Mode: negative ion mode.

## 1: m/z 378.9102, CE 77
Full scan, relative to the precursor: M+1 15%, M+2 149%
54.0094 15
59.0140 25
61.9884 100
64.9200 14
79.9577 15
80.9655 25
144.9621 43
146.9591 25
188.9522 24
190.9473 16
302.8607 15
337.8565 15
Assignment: Likely inorganic or metal-containing ion. RT = 94 s

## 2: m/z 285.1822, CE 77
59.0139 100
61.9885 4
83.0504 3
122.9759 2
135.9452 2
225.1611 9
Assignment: Best ion formula, uncertain: C14H25N2O4-. The spectrum may be mixed. RT = 95 s.
Annotated peaks: 59.0139 C2H3O2- | 225.1611 C12H21N2O2- loss of C2H4O2

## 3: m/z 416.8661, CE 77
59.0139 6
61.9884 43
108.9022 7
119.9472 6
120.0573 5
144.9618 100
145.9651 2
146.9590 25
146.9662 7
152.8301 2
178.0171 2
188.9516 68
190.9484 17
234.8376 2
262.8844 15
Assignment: Likely inorganic or metal-containing ion. The spectrum may be mixed. RT = 95 s

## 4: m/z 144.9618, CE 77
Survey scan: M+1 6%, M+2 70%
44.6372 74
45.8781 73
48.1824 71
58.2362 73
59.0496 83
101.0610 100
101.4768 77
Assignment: Composition C6H3Cl2-; not identified further. Possibly formed in the source. Much of the strong signal is not assigned to this ion. RT = 95 s

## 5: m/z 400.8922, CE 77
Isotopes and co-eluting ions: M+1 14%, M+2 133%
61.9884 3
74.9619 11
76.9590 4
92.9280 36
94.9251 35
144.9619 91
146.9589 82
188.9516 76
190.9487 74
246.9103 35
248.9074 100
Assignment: Likely inorganic or metal-containing ion. RT = 96 s

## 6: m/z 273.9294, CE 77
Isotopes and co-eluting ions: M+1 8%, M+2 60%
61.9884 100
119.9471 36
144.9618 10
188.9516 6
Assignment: Likely inorganic or metal-containing ion. RT = 97 s

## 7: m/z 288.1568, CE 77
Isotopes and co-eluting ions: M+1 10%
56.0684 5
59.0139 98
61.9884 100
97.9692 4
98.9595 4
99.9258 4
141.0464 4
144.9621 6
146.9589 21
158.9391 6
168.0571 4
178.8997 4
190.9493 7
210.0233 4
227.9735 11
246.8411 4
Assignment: Candidate ion formulas, none certain: C12H22N3O5- (score 0.18, explains 38%). Low-mass fragments fit 59.0139 C2H3O2-. RT = 97 s

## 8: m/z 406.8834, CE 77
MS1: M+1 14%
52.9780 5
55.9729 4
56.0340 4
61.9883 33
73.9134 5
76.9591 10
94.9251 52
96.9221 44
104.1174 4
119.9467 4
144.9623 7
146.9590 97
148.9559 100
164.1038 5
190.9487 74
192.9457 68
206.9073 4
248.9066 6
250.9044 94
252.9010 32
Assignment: Likely inorganic or metal-containing ion. RT = 97 s

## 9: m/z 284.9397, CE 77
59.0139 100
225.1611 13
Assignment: Likely inorganic or metal-containing ion. This scan alone may not settle the call. RT = 99 s

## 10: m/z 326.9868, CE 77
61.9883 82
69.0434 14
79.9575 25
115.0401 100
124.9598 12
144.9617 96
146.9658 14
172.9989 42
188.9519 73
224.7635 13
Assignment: Likely inorganic or metal-containing ion. This scan alone may not settle the call. RT = 99 s

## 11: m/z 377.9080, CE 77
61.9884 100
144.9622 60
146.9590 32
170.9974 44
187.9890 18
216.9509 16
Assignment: Likely inorganic or metal-containing ion. This scan alone may not settle the call. RT = 100 s

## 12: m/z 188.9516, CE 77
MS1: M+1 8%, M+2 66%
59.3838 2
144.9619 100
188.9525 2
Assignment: Likely formula C7H4Cl2O2 ([M-H]-, ion C7H3Cl2O2-). This scan alone may not settle the call. RT = 100 s.
Annotated peaks: 144.9619 C6H3Cl2- loss of CO2 | 188.9525 precursor
Ranked candidates for C7H4Cl2O2 [M-H]-: 2,4-Dichlorobenzoic acid, O=C(O)c1ccc(Cl)cc1Cl, p=0.44 | 3,4-dichlorobenzoic acid, O=C(O)c1ccc(Cl)c(Cl)c1, p=0.10 | 2,5-dichlorobenzoic acid, O=C(O)c1cc(Cl)ccc1Cl, p=0.09 | none of these, p=0.37

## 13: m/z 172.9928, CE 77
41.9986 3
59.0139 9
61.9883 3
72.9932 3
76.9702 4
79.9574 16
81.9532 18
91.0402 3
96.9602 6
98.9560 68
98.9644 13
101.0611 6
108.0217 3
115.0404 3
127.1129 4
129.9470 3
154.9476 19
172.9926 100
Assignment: Likely inorganic or metal-containing ion. RT = 101 s

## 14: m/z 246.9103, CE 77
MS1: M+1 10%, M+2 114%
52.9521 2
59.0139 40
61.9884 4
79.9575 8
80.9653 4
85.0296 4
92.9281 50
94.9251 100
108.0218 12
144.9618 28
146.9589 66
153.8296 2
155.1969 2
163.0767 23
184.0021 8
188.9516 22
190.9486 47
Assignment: Likely inorganic or metal-containing ion. RT = 102 s

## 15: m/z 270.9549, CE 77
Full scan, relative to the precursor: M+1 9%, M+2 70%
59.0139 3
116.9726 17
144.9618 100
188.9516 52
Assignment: Likely inorganic or metal-containing ion. RT = 102 s

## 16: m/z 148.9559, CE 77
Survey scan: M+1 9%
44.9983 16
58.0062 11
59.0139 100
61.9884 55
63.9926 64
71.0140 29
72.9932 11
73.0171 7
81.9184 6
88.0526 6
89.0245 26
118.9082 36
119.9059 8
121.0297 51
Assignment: Low-mass fragments fit 72.9932 C2HO3-. RT = 103 s

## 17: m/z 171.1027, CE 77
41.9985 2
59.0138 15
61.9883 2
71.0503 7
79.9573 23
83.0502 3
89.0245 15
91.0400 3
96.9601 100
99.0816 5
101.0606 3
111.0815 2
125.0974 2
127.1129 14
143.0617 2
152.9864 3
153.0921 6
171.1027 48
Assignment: Best ion formula, uncertain: C9H15O3-. The spectrum may be mixed. RT = 107 s

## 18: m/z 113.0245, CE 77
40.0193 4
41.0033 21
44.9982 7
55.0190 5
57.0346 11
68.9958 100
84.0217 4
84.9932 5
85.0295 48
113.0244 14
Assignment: Likely formula C5H6O3 ([M-H]-, ion C5H5O3-). Much of the strong signal is not assigned to this ion. The spectrum may be mixed. RT = 109 s

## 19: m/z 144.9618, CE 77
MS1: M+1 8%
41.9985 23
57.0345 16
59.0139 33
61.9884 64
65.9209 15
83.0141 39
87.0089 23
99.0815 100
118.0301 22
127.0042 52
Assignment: Composition C6H3Cl2-; not identified further. Possibly formed in the source. Much of the strong signal is not assigned to this ion. RT = 109 s

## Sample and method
Organism: Mus musculus
Instrument: Thermo orbitrap exploris 240
Sample: genotype: MBC knockout; material: differentiated brown adipocytes; treatment: 13C-labelled BCAA (Leu, Ile, Val) tracer; time: 6 h; chromatography: HILIC; ACQUITY UPLC BEH Amide (100 × 2.1mm, 1.7um)
Study: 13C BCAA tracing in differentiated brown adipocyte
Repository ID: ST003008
